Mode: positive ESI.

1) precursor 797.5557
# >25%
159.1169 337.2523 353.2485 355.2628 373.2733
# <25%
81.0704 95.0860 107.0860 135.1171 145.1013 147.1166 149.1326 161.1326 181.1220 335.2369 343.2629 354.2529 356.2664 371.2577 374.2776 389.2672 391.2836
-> Low-mass fragments fit 161.1326 C12H17+, 159.1169 C12H15+, 149.1326 C11H17+, 147.1166 C11H15+, 145.1013 C11H13+, 135.1171 C10H15+, 107.0860 C8H11+, 95.0860 C7H11+, 81.0704 C6H9+. Retention time: 4.7 min.

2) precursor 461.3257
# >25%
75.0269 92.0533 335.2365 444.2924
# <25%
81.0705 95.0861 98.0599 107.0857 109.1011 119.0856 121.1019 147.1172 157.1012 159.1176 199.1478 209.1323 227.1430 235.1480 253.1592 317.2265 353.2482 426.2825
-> Low-mass fragments fit 159.1176 C12H15+, 157.1012 C12H13+, 147.1172 C11H15+, 121.1019 C9H13+, 119.0856 C9H11+, 109.1011 C8H13+, 107.0857 C8H11+, 98.0599 C5H8NO+, 95.0861 C7H11+, 81.0705 C6H9+. Retention time: 4.8 min.

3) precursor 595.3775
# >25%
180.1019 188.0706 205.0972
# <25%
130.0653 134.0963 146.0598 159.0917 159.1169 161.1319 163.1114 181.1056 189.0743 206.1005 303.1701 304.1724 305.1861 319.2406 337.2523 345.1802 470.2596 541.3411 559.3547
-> Likely Trp-CA, CC(CCC(=O)NC(Cc1c[nH]c2ccccc12)C(=O)O)C1CCC2C3C(O)CC4CC(O)CCC4(C)C3CC(O)C12C or a close isomer (C35H50N2O6, [M+H]+). Class: Steroids and steroid derivatives. Retention time: 4.8 min.
Structure candidates for C35H50N2O6 [M+H]+, most likely first: Trp-CA, CC(CCC(=O)NC(Cc1c[nH]c2ccccc12)C(=O)O)C1CCC2C3C(O)CC4CC(O)CCC4(C)C3CC(O)C12C (21%); other (79%)
Fragment ions: m/z 130.0653 C9H8N+; m/z 146.0598 C9H8NO+; m/z 159.0917 C10H11N2+; m/z 180.1019 C10H14NO2+; m/z 188.0706 C11H10NO2+; m/z 205.0972 C11H13N2O2+; m/z 303.1701 C17H23N2O3+; m/z 337.2523 C24H33O+

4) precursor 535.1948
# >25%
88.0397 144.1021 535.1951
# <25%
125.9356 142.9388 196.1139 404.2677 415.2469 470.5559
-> Low-mass fragments fit 144.1021 C7H14NO2+, 88.0397 C3H6NO2+. Retention time: 4.8 min.

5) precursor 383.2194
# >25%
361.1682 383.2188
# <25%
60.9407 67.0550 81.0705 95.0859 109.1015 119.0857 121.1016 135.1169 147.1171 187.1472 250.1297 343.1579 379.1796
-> Best ion formula, uncertain: C22H32NaO4+. Retention time: 4.9 min.

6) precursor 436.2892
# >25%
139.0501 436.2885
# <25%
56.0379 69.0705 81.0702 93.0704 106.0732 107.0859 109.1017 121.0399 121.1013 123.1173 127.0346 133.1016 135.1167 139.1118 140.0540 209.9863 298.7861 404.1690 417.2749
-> Low-mass fragments fit 139.1118 C9H15O+, 139.0501 C6H7N2O2+, 135.1167 C10H15+, 133.1016 C10H13+, 123.1173 C9H15+, 121.1013 C9H13+, 109.1017 C8H13+, 107.0859 C8H11+, 93.0704 C7H9+, 81.0702 C6H9+, 69.0705 C5H9+. Retention time: 5.0 min.

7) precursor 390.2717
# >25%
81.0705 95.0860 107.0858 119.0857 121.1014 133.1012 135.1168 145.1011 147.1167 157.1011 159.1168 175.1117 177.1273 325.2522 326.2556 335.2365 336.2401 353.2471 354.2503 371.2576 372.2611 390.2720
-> [M+H]+ of C24H36O4; best candidate, uncertain: 3,12-Diketocholanic acid, CC(CCC(=O)O)C1CCC2C3CCC4CC(=O)CCC4(C)C3CC(=O)C12C. Class: Steroids and steroid derivatives. The selected precursor is its M+1 isotope peak. Retention time: 5.5 min.

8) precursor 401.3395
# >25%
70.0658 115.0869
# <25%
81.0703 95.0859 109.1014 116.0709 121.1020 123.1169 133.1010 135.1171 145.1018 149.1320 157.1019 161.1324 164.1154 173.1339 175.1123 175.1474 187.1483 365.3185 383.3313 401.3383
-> Best ion formula, uncertain: C22H45N2O4+. Retention time: 5.7 min.
Structure candidates for C22H44N2O4 [M+H]+, most likely first: CCCCCCCCCCCCCCC(O)CC(=O)NC(CCCN)C(=O)O (48%); other (52%)
Fragment ions: m/z 70.0658 C4H8N+; m/z 81.0703 C6H9+; m/z 95.0859 C7H11+; m/z 109.1014 C8H13+; m/z 115.0869 C5H11N2O+; m/z 116.0709 C5H10NO2+; m/z 121.1020 C9H13+; m/z 123.1169 C9H15+; m/z 133.1010 C10H13+; m/z 135.1171 C10H15+; m/z 145.1018 C11H13+; m/z 149.1320 C11H17+; m/z 157.1019 C12H13+; m/z 161.1324 C12H17+; m/z 175.1123 C12H15O+; m/z 175.1474 C13H19+; m/z 187.1483 C14H19+; m/z 401.3383 C22H45N2O4+ (precursor)

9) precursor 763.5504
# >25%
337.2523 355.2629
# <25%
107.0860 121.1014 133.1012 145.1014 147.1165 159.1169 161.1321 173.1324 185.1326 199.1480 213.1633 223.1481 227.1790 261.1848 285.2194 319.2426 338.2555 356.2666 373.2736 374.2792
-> Best ion formula, uncertain: C48H75O7+. Another ion of the same compound would help confirm this. Retention time: 5.8 min.
Fragment ions: m/z 133.1012 C10H13+; m/z 145.1014 C11H13+; m/z 147.1165 C11H15+; m/z 159.1169 C12H15+; m/z 213.1633 C16H21+; m/z 319.2426 C24H31+; m/z 337.2523 C24H33O+; m/z 355.2629 C24H35O2+; m/z 373.2736 C24H37O3+

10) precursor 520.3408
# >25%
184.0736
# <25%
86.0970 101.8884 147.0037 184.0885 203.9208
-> Probably LPC 18:2, C26H50NO7P, as [M+H]+. Retention time: 6.0 min.
Fragment ions: m/z 86.0970 C5H12N+; m/z 184.0736 C5H15NO4P+

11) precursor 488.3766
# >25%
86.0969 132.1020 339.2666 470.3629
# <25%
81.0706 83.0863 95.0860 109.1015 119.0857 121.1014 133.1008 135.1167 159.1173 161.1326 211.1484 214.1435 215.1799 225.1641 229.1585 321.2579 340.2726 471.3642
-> Low-mass fragments fit 161.1326 C12H17+, 159.1173 C12H15+, 135.1167 C10H15+, 133.1008 C10H13+, 132.1020 C6H14NO2+, 121.1014 C9H13+, 119.0857 C9H11+, 109.1015 C8H13+, 95.0860 C7H11+, 86.0969 C5H12N+. Often a marker: 86.0969 (leucine or isoleucine immonium); isomers are possible. Retention time: 6.0 min.

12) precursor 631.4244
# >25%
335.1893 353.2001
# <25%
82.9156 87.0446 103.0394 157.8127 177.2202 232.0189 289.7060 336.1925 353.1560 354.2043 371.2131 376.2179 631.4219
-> Low-mass fragments fit 103.0394 C4H7O3+, 87.0446 C4H7O2+. Retention time: 6.8 min.

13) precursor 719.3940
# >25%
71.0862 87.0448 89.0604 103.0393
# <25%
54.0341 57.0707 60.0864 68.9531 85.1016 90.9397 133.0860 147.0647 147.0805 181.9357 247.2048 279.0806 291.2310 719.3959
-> Low-mass fragments fit 133.0860 C6H13O3+, 103.0393 C4H7O3+, 87.0448 C4H7O2+, 85.1016 C6H13+, 54.0341 C3H4N+. Often a marker: 133.0860 (polyethylene glycol unit); isomers are possible. Retention time: 6.8 min.

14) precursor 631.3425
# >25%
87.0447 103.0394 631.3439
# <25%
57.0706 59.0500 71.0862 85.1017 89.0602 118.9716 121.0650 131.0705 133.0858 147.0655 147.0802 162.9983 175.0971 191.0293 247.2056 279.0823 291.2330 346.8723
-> Low-mass fragments fit 147.0655 C6H11O4+, 133.0858 C6H13O3+, 131.0705 C6H11O3+, 121.0650 C8H9O+, 103.0394 C4H7O3+, 89.0602 C4H9O2+, 87.0447 C4H7O2+, 85.1017 C6H13+, 71.0862 C5H11+. Often a marker: 89.0602 (polyethylene glycol unit); isomers are possible. Retention time: 6.9 min.

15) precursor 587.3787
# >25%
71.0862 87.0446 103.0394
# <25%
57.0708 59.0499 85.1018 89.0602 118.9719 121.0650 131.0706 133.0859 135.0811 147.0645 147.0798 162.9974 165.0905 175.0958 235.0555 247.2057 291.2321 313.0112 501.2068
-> Likely CCCCCCCCCc1ccc(OCCOCCOCCOCCOCCOCCOCCOCC(=O)O)cc1 (C31H54O10, [M+H]+). Retention time: 6.9 min.
Structure candidates for C31H54O10 [M+H]+, most likely first: CCCCCCCCCc1ccc(OCCOCCOCCOCCOCCOCCOCCOCC(=O)O)cc1 (74%); other (26%)
Fragment ions: m/z 57.0708 C4H9+; m/z 59.0499 C3H7O+; m/z 71.0862 C5H11+; m/z 85.1018 C6H13+; m/z 87.0446 C4H7O2+; m/z 89.0602 C4H9O2+; m/z 103.0394 C4H7O3+; m/z 121.0650 C8H9O+; m/z 131.0706 C6H11O3+; m/z 133.0859 C6H13O3+; m/z 135.0811 C9H11O+; m/z 147.0645 C6H11O4+; m/z 147.0798 C10H11O+; m/z 165.0905 C10H13O2+; m/z 175.0958 C8H15O4+; m/z 247.2057 C17H27O+; m/z 291.2321 C19H31O2+

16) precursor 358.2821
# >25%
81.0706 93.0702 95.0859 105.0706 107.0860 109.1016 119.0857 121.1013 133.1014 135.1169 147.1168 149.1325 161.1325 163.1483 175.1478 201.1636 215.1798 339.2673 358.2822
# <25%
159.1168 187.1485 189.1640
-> Low-mass fragments fit 163.1483 C12H19+, 161.1325 C12H17+, 149.1325 C11H17+, 147.1168 C11H15+, 135.1169 C10H15+, 133.1014 C10H13+, 121.1013 C9H13+, 119.0857 C9H11+, 109.1016 C8H13+, 107.0860 C8H11+, 105.0706 C8H9+, 95.0859 C7H11+, 93.0702 C7H9+. Retention time: 6.9 min.

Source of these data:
Species: Rattus norvegicus
Acquired on: Q Exactive
Material: feces
Method: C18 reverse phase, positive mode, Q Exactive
Latitude and longitude as deposited: 42.06 N, 87.67 W
Sleep: sleep deprivation
Time: time point 3
Treatment: control diet
Strain: Sprague Dawley
Extract: methanol-water methanol-water (1:1)
Dataset: ONR Primary - Stool and Plasma
Repository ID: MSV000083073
